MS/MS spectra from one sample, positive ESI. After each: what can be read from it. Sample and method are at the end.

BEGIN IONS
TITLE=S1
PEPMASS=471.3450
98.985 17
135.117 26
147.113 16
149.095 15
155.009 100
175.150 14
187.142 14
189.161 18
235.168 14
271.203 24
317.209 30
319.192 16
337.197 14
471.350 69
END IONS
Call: Fragments with one fitting formula: 135.117 C10H15+. Retention time: 586 s.

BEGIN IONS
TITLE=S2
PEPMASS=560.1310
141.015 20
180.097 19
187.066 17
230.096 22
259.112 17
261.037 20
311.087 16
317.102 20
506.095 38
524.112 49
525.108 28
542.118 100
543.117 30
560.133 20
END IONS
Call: Formula candidates: C25H23FN3O11+, score 0.20. Mass differences fit H2O to 542.118, 2 H2O to 524.112. Retention time: 356 s.

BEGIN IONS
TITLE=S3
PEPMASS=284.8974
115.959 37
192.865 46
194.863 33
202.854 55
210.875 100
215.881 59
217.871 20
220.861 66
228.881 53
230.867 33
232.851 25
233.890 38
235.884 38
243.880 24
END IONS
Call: Reads as inorganic or metal-containing ion. Retention time: 939 s.

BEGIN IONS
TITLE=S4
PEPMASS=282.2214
125.101 5
133.073 5
133.847 6
134.096 100 C9H12N+
135.101 5
149.021 6
150.134 8
153.127 6
169.088 8
181.114 5
183.118 5
210.127 9 C15H16N+
211.136 11
282.220 89 C20H28N+ (precursor)
END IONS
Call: [M+H]+ of C20H27N; a weak lead is DBDPA, CC(C)(C)c1ccc(Nc2ccc(C(C)(C)C)cc2)cc1 or something close to it. Likely class: Benzene and substituted derivatives. Retention time: 732 s.
Ranked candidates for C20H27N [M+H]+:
- DBDPA, CC(C)(C)c1ccc(Nc2ccc(C(C)(C)C)cc2)cc1 (0.45)
- N-phenyl-4-(2,4,4-trimethylpentan-2-yl)aniline, CC(C)(C)CC(C)(C)c1ccc(Nc2ccccc2)cc1 (0.03)
- something else (0.52)

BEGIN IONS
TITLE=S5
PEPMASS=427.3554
95.086 47 C7H11+
119.084 59 C9H11+
123.117 57 C9H15+
133.101 45 C10H13+
135.116 44 C10H15+
149.133 59
159.118 38
160.121 40
161.134 73
175.149 81
177.162 41 C13H21+
187.145 74
201.164 100 C15H21+
205.157 80 C14H21O+
END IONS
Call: Ion formula probably C29H47O2+. Retention time: 558 s.

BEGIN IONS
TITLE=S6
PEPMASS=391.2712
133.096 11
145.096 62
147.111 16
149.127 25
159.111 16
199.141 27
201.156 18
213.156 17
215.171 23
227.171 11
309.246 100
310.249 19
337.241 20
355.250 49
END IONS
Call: Mass differences fit 2 H2O to 355.250. Fragments with one fitting formula: 149.127 C6H17N2O2+, 147.111 C6H15N2O2+, 145.096 C6H13N2O2+, 133.096 C5H13N2O2+. Retention time: 469 s.

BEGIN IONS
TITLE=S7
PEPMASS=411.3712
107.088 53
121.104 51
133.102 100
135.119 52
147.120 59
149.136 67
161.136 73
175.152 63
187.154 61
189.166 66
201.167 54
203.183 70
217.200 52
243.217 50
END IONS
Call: Fragments with one fitting formula: 133.102 C10H13+. Retention time: 708 s.

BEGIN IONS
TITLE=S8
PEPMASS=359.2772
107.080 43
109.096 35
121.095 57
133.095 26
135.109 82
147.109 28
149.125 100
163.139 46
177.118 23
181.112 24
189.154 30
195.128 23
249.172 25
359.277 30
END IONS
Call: Fragments with one fitting formula: 107.080 C3H11N2O2+. Retention time: 594 s.

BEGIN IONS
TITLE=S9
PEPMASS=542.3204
104.106 35 C5H14NO+
146.981 28 C2H5NaO4P+
158.036 7
166.052 8
184.073 18
337.273 17 C21H37O3+
483.248 100 C23H41NaO7P+
484.249 22
485.257 7
492.311 13
502.335 8
510.092 9
540.358 10
542.322 10 C26H50NNaO7P+ (precursor)
END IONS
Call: C26H50NNaO7P+; most likely C26H50NO7P as [M+Na]+. No structure assigned. Likely class: Glycerophospholipids. Retention time: 530 s.

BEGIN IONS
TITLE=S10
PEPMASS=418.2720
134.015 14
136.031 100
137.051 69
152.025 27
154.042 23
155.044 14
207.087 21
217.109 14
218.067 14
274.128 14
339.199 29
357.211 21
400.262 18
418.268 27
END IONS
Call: Mass differences fit H2O to 400.262. Fragments with one fitting formula: 155.044 C6H7N2O3+. Retention time: 621 s.

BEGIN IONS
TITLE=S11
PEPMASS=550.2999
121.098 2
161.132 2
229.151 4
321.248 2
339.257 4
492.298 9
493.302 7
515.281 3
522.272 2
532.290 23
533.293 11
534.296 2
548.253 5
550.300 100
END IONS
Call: Mass differences fit H2O to 532.290. Fragments with one fitting formula: 161.132 C12H17+. Retention time: 521 s.

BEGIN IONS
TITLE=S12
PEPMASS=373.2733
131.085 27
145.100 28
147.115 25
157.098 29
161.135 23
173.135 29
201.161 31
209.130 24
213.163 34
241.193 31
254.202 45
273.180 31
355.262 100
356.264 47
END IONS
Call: Composition C24H37O3+; not identified further. Retention time: 423 s.

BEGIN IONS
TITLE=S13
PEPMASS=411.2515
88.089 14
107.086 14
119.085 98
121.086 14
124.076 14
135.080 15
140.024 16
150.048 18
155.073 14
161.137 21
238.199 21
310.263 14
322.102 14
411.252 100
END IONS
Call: Ion formula probably C26H35O4+. Retention time: 479 s.

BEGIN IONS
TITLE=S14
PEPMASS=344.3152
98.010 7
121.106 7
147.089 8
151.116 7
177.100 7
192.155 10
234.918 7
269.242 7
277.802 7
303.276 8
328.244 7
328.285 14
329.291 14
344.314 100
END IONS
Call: Ion formula probably C20H42NO3+. Retention time: 829 s.

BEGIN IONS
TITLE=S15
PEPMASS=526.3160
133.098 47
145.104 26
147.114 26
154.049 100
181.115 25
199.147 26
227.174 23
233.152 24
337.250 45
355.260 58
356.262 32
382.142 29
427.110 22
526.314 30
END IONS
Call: No confident match or formula. Retention time: 388 s.

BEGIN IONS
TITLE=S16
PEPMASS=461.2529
157.101 80 C12H13+
171.116 100 C13H15+
183.115 46 C14H15+
187.147 52 C14H19+
197.131 61 C15H17+
213.163 47 C16H21+
217.122 49 C14H17O2+
225.127 66 C16H17O+
239.142 45 C17H19O+
243.138 83 C16H19O2+
257.153 73 C17H21O2+
273.185 68 C18H25O2+
303.159 65 C18H23O4+
355.226 64 C23H31O3+
END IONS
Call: C26H37O7+; most likely C26H36O7 as [M+H]+. No structure assigned. Retention time: 391 s.

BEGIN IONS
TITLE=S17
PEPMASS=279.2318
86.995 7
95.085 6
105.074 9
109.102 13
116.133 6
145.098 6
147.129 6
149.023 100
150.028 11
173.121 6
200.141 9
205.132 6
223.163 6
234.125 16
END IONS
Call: Ion formula probably C18H31O2+. Much of the strong signal is not assigned to this ion. Retention time: 668 s.

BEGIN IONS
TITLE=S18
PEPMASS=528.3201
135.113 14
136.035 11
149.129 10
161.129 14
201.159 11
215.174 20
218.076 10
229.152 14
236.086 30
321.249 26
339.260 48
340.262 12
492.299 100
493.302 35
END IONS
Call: Mass differences fit 2 H2O to 492.299. Retention time: 520 s.

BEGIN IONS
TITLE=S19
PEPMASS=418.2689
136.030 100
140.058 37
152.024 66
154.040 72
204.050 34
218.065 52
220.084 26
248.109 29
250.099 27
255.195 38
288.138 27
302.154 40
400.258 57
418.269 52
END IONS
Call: Mass differences fit H2O to 400.258. Retention time: 744 s.

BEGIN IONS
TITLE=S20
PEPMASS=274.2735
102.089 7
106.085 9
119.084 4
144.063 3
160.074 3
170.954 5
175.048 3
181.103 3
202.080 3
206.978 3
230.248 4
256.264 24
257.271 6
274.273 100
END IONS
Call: Composition C16H36NO2+; not identified further. Retention time: 423 s.

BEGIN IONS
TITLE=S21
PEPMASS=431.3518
123.075 10
135.079 7 C9H11O+
136.042 8
137.128 9
151.075 100 C9H11O2+
152.080 13
177.091 16 C11H13O2+
178.095 8
205.124 11
222.123 9
231.139 9
319.192 15
337.203 23
431.348 12 C28H47O3+ (precursor)
END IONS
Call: Ion formula probably C28H47O3+. Retention time: 649 s.

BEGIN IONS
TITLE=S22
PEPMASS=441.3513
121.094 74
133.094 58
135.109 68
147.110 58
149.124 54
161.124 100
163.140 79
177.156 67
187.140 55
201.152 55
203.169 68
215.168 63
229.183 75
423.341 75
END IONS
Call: Mass differences fit H2O to 423.341. Retention time: 626 s.

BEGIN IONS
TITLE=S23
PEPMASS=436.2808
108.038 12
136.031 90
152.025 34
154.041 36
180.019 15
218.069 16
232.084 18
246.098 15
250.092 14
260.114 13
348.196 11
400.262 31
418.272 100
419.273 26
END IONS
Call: Formula candidates: C21H43NO6P+, score 0.88. The first would be C21H42NO6P as [M+H]+. Under C21H43NO6P+: fragment formulas: 418.272 C21H41NO5P+, 400.262 C21H39NO4P+. Mass differences fit H2O to 418.272. Retention time: 621 s.

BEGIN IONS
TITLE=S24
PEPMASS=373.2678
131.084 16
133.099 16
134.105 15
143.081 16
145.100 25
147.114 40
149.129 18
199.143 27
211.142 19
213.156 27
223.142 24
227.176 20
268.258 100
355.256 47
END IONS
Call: Mass differences fit H2O to 355.256. Fragments with one fitting formula: 145.100 C11H13+, 143.081 C6H11N2O2+. Retention time: 481 s.

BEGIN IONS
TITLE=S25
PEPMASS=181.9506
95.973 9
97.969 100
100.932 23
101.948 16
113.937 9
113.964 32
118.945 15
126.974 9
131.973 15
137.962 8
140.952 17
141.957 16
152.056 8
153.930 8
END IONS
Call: Reads as inorganic or metal-containing ion. Retention time: 1016 s.

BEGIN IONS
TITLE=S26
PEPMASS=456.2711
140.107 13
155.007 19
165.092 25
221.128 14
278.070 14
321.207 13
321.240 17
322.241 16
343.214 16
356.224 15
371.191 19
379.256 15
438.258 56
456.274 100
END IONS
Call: Composition C25H39NNaO5+; not identified further. Another ion of the same compound would help confirm this. Retention time: 639 s.

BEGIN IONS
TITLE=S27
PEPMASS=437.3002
153.092 16
204.174 100 C14H22N+
222.182 13
258.187 14
267.205 88 C15H27N2O2+
268.207 15
276.196 50 C17H26NO2+
277.201 13
321.216 23 C18H29N2O3+
339.224 27 C18H31N2O4+
340.228 18 C22H30NO2+
355.230 11
419.291 18 C24H39N2O4+
437.298 22 C24H41N2O5+ (precursor)
END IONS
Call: Ion formula probably C24H41N2O5+. Retention time: 427 s.

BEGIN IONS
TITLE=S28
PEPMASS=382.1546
105.070 12 C8H9+
182.047 100 C5H12NO4S+
194.050 20 C7H8N5S+
202.131 15
207.957 11
212.140 11
215.045 11 C11H7N2O3+
225.076 18
225.129 12 C13H21OS+
250.111 46 C11H16N5S+ from *n1cnc2c(NCC=C(C)C)nc(SC)nc21
302.065 12
331.213 12
347.064 16
382.159 15
END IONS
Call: Likely CSc1nc(NCC=C(C)C)c2ncn(C3OC(CO)C(O)C3O)c2n1 (C16H23N5O4S, [M+H]+). Retention time: 359 s.
Ranked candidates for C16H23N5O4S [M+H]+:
- CSc1nc(NCC=C(C)C)c2ncn(C3OC(CO)C(O)C3O)c2n1 (0.70)
- something else (0.30)

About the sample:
Organism: Homo sapiens
Mass spectrometer: maXis
Preparation in this study: C18 reversed-phase LC-MS/MS, positive polarity, maXis instrument.
Material: stool
Clinical group: inflammatory bowel disease
Method: C18 LC-MS/MS, positive mode, maXis
Project: IBD Biobank Stool Samples - C18-LC-MS/MS Positive Polarity
